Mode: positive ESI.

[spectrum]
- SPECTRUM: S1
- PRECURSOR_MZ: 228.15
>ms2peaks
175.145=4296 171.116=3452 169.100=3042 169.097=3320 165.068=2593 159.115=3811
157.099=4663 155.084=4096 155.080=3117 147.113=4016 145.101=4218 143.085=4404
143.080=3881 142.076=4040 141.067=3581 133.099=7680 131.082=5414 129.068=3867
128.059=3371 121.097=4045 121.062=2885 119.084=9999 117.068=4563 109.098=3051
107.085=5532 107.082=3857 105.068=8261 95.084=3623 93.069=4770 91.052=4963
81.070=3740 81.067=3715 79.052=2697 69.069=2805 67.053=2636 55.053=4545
Fragments with one fitting formula: 121.097 C4H13N2O2+, 107.082 C3H11N2O2+, 81.070 C6H9+. Elutes at 1623 s.

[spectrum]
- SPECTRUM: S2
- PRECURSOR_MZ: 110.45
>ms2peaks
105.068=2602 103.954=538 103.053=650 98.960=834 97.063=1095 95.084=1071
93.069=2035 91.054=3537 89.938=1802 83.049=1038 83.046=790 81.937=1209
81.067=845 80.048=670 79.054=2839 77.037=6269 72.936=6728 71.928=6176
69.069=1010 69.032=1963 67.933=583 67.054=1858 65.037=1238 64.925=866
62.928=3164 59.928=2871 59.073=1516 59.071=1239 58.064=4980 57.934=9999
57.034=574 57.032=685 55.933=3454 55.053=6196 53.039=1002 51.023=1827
Unknown. Elutes at 1624 s.

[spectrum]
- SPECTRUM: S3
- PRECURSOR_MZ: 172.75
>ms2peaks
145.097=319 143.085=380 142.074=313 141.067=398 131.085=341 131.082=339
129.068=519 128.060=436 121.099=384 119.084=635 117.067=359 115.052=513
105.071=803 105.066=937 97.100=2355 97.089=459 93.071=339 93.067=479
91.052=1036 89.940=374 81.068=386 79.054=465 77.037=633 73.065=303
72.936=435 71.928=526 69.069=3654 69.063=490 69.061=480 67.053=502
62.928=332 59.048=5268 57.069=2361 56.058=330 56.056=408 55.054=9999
Unassigned. Elutes at 1624 s.

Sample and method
Species named by the depositors: Water
Material: river water passive sampler extract
Method: in-house method, reversed-phase LC-HRMS
MassIVE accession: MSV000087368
